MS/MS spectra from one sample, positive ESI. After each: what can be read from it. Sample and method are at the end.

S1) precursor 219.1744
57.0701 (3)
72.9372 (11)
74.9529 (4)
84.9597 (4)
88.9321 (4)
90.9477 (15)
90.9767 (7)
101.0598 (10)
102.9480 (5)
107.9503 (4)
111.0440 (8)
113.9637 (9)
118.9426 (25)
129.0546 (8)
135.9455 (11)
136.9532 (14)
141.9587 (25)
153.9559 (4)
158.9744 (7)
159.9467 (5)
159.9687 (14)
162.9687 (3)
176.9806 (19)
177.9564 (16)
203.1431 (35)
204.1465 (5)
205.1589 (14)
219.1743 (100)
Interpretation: Tentative composition C15H23O+. Much of the strong signal is not assigned to this ion. Observed at 0.4 min. Energy setting: 40.

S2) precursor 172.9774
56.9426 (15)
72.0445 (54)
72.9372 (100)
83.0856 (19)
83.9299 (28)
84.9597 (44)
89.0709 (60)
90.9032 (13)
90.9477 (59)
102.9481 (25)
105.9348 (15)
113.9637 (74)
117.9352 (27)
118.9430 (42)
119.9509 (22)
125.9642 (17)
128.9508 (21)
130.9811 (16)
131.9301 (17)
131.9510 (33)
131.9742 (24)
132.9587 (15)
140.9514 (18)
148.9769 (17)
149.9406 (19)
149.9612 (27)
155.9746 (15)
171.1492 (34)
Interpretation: Reads as inorganic or metal-containing ion. Observed at 0.4 min. Energy setting: 40.

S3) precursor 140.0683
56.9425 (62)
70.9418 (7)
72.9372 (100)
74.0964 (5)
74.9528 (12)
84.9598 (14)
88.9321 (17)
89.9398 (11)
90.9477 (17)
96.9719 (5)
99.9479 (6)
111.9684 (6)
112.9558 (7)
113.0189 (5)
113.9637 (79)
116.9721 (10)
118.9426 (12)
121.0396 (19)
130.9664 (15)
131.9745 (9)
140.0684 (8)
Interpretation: Reads as inorganic or metal-containing ion. The spectrum may be mixed. Observed at 0.4 min. Energy setting: 40.

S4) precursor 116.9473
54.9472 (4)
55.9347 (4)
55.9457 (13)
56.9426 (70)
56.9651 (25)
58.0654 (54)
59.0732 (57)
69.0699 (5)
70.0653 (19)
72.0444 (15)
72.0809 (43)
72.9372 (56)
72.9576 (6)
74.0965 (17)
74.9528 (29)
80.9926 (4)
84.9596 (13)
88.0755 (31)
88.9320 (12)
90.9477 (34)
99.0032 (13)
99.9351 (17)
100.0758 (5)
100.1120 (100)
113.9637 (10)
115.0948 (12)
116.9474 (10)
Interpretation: No annotation. The spectrum may be mixed. Observed at 0.4 min. Energy setting: 40.

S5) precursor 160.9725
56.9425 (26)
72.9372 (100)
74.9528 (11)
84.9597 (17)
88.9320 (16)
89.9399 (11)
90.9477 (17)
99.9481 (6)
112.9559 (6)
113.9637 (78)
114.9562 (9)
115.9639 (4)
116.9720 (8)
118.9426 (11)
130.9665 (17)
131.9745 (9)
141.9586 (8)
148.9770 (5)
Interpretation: Reads as inorganic or metal-containing ion. The spectrum may be mixed. Observed at 0.4 min. Energy setting: 40.

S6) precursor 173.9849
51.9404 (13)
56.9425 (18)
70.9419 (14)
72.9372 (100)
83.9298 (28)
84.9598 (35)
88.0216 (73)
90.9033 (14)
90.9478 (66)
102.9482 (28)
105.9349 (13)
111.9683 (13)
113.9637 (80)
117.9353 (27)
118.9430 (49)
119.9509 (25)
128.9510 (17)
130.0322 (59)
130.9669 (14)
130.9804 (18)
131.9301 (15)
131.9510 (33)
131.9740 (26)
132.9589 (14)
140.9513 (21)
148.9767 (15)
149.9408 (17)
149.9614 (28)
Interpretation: Reads as inorganic or metal-containing ion. Observed at 0.4 min. Energy setting: 40.

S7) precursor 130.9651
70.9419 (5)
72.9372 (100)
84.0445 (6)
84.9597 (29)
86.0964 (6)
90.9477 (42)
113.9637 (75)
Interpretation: Reads as inorganic or metal-containing ion. Observed at 0.4 min. Energy setting: 40.

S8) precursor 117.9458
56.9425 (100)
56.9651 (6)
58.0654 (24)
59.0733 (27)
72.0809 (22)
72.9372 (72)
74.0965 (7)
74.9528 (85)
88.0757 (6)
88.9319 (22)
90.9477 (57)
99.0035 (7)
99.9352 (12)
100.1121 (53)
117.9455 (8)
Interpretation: Not annotated. The spectrum may be mixed. Observed at 0.4 min. Energy setting: 40.

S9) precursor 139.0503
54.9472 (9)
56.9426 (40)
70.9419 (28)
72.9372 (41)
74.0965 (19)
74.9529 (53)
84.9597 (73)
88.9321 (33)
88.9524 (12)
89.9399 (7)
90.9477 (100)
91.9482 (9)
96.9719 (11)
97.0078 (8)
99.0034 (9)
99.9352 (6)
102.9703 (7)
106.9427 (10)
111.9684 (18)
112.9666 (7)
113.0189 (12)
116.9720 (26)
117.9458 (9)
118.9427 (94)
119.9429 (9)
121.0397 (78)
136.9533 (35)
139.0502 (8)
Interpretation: C6H7N2O2+; most likely C6H6N2O2 as [M+H]+. No structure assigned. Much of the strong signal is not assigned to this ion. The spectrum may be mixed. Observed at 0.4 min. Energy setting: 40.

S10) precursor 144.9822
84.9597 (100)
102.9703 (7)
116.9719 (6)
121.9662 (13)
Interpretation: Reads as inorganic or metal-containing ion. The spectrum may be mixed. Observed at 0.4 min. Energy setting: 40.

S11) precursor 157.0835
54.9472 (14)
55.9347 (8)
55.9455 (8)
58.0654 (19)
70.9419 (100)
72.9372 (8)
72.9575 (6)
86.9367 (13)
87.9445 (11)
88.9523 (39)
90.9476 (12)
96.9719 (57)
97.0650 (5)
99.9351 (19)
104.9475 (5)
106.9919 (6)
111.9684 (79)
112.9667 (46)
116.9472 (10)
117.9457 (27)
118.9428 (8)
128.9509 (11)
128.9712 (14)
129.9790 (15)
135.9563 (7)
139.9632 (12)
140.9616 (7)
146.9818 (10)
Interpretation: Tentative composition C6H14NaO3+. This ion alone may not settle the call. Much of the strong signal is not assigned to this ion. Observed at 0.4 min. Energy setting: 40.

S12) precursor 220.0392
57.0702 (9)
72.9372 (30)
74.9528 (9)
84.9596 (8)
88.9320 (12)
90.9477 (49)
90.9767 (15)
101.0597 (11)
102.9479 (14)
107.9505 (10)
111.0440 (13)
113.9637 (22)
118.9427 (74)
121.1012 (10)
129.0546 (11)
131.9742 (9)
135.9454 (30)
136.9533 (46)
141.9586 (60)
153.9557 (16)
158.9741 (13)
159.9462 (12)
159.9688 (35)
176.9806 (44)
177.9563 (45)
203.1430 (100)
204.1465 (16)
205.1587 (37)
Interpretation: Reads as inorganic or metal-containing ion. Observed at 0.4 min. Energy setting: 40.

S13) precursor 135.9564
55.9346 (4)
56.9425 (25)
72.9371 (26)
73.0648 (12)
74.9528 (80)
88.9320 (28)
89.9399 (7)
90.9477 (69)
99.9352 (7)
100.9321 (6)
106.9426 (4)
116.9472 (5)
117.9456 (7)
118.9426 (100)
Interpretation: Reads as inorganic or metal-containing ion. The spectrum may be mixed. Observed at 0.4 min. Energy setting: 40.

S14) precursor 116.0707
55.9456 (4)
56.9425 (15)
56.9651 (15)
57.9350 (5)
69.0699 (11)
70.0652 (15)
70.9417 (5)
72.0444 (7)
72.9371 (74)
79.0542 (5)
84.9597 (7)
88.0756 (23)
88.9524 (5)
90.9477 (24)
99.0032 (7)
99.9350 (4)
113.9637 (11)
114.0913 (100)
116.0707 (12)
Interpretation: Tentative composition C5H10NO2+. Much of the strong signal is not assigned to this ion. Observed at 0.4 min. Energy setting: 40.

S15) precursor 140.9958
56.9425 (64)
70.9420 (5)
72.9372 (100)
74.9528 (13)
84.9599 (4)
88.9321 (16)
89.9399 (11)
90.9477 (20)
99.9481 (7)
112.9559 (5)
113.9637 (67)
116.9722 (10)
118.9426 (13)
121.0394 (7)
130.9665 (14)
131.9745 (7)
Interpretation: Reads as inorganic or metal-containing ion. The spectrum may be mixed. Observed at 0.4 min. Energy setting: 40.

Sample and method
Source: Caenorhabditis elegans
Sample: method: positive mode; treatment: heat shock; extract: Unfractionated
Study: Heatshock response of C. elegans using IROA (II)
